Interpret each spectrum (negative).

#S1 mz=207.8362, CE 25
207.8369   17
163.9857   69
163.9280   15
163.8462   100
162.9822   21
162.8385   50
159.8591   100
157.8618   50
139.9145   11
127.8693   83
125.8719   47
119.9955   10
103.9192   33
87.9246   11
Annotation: Reads as inorganic or metal-containing ion. (p = 0.80) The spectrum may be mixed. Retention time: 19 s.

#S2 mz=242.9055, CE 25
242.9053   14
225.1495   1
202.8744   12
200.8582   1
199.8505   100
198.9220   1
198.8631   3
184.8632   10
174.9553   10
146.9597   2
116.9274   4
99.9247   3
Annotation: Reads as inorganic or metal-containing ion. (p = 0.80). Retention time: 38 s.

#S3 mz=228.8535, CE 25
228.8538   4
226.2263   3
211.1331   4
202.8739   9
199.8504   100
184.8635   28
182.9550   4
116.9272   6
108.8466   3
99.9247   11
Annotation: Reads as inorganic or metal-containing ion. (p = 0.80) The spectrum may be mixed. Retention time: 26 s.

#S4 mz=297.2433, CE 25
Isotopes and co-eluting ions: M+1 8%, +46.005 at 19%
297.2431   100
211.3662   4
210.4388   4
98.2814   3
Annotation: Tentative composition C18H33O3-. This scan alone may not settle the call. Retention time: 22 s.

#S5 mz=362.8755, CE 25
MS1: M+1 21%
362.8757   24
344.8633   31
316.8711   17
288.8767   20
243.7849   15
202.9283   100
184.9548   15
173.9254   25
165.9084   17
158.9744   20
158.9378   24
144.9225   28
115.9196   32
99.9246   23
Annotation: Reads as inorganic or metal-containing ion. (p = 0.80). Retention time: 45 s.

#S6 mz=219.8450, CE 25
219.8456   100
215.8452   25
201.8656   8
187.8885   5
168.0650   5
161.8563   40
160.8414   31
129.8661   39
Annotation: Reads as inorganic or metal-containing ion. (p = 0.80) The spectrum may be mixed. Retention time: 21 s.

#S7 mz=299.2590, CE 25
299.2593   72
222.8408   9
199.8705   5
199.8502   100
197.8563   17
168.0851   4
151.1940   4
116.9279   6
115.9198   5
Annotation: Tentative composition C18H35O3-. Another ion of the same compound would help confirm this. Much of the strong signal is not assigned to this ion. The spectrum may be mixed. Retention time: 38 s.

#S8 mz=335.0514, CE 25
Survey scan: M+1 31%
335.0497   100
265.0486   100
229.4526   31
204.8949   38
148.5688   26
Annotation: [M-H]- of C15H10F6O2; best candidate, uncertain: Bisphenol AF, Oc1ccc(C(c2ccc(O)cc2)(C(F)(F)F)C(F)(F)F)cc1. Class: Benzene and substituted derivatives. This scan alone may not settle the call. (p = 0.67). Retention time: 29 s.
Possible structures for C15H10F6O2 [M-H]- (probability): Bisphenol AF, Oc1ccc(C(c2ccc(O)cc2)(C(F)(F)F)C(F)(F)F)cc1 (67%); Oc1ccccc1C(c1ccccc1O)(C(F)(F)F)C(F)(F)F (5%); something else (28%)
Fragment ions: 265.0486 C14H8F3O2- (loss of CHF3); 335.0497 C15H9F6O2- (precursor)

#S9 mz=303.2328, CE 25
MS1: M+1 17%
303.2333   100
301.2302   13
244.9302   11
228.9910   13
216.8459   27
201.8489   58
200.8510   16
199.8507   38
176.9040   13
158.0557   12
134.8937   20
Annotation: Composition C20H31O2-; not identified further. May be an in-source fragment. Much of the strong signal is not assigned to this ion. Retention time: 43 s.

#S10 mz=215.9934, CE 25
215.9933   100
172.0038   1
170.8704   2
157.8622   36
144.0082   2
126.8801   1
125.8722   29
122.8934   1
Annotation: Reads as inorganic or metal-containing ion. This scan alone may not settle the call. (p = 0.78) The spectrum may be mixed. Retention time: 19 s.

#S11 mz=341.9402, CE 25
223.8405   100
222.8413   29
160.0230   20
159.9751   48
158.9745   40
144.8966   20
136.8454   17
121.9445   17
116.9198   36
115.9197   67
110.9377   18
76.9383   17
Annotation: Reads as inorganic or metal-containing ion. (p = 0.80). Retention time: 35 s.

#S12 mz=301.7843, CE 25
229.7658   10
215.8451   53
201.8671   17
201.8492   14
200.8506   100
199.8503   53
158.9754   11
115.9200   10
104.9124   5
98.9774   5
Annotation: Reads as inorganic or metal-containing ion. (p = 0.80) The spectrum may be mixed. Retention time: 38 s.

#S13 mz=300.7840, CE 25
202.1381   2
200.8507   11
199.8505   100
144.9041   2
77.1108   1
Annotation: Reads as inorganic or metal-containing ion. (p = 0.65). Retention time: 36 s.

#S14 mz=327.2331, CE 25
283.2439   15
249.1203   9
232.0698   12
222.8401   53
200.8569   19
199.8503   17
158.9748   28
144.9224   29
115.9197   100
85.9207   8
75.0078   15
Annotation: Composition C22H31O2-; not identified further. May be an in-source fragment. Much of the strong signal is not assigned to this ion. The spectrum may be mixed. Retention time: 43 s.

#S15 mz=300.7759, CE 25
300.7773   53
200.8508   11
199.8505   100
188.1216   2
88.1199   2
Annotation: Reads as inorganic or metal-containing ion. (p = 0.65) The spectrum may be mixed. Retention time: 36 s.

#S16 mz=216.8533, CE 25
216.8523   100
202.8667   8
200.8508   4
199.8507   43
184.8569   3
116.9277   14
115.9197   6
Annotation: Reads as inorganic or metal-containing ion. (p = 0.80) The spectrum may be mixed. Retention time: 42 s.

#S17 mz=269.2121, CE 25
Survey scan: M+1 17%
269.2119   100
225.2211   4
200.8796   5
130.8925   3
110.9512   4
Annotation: Composition C16H29O3-; not identified further. This scan alone may not settle the call. Retention time: 21 s.

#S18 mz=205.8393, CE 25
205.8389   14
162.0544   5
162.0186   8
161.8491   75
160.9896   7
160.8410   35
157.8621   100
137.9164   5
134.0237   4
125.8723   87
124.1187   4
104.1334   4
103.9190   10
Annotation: Reads as inorganic or metal-containing ion. (p = 0.80). Retention time: 19 s.

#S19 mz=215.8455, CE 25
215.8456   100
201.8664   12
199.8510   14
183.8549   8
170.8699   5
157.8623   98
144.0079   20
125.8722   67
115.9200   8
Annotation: Reads as inorganic or metal-containing ion. (p = 0.80) The spectrum may be mixed. Retention time: 24 s.

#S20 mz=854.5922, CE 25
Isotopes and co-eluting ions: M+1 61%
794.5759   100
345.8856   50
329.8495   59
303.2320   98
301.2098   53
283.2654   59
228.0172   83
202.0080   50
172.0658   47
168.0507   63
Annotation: Tentative composition C47H85NO10P-. Retention time: 24 s.

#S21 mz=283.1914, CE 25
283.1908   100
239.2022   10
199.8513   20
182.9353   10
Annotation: Tentative composition C16H27O4-. This scan alone may not settle the call. Retention time: 45 s.

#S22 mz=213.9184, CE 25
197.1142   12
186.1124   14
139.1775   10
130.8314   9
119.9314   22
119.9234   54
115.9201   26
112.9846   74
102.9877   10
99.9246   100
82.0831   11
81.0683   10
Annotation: Reads as inorganic or metal-containing ion. (p = 0.80) The spectrum may be mixed. Retention time: 30 s.

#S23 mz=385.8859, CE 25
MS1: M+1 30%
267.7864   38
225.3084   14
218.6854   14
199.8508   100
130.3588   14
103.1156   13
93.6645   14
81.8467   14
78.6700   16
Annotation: Reads as inorganic or metal-containing ion. This scan alone may not settle the call. (p = 0.78). Retention time: 31 s.

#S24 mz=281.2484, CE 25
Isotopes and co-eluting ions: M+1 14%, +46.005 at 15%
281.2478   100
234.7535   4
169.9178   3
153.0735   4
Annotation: Tentative composition C18H33O2-. Retention time: 20 s.

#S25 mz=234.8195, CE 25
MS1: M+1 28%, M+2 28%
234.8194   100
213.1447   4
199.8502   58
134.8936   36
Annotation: Reads as inorganic or metal-containing ion. This scan alone may not settle the call. (p = 0.78). Retention time: 42 s.

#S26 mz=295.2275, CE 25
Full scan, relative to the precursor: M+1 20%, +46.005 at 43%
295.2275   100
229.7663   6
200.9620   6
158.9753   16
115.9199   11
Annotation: Reads as inorganic or metal-containing ion. This scan alone may not settle the call. (p = 0.78). Retention time: 44 s.

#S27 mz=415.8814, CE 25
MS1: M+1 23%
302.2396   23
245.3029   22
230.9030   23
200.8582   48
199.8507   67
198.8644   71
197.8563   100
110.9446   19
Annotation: Reads as inorganic or metal-containing ion. (p = 0.80). Retention time: 40 s.

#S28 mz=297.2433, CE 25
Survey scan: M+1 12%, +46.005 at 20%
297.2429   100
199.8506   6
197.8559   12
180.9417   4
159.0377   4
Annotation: Tentative composition C18H33O3-. This scan alone may not settle the call. Retention time: 44 s.

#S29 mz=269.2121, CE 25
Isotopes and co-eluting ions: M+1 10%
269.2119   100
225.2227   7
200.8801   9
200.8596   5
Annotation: Composition C16H29O3-; not identified further. This scan alone may not settle the call. Retention time: 42 s.

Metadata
Source: Mus musculus
MS platform: Thermo Q Exactive Plus Orbitrap
Run details: treatment: 24 h fasting then N-acetylcysteine; time: 3 h NAC; material: liver; genotype: wild type; method: negative mode, reversed phase C18; chromatography: Reversed phase; ACQUITY UPLC CSH C18 (100 x 2.1mm,1.7um)
Data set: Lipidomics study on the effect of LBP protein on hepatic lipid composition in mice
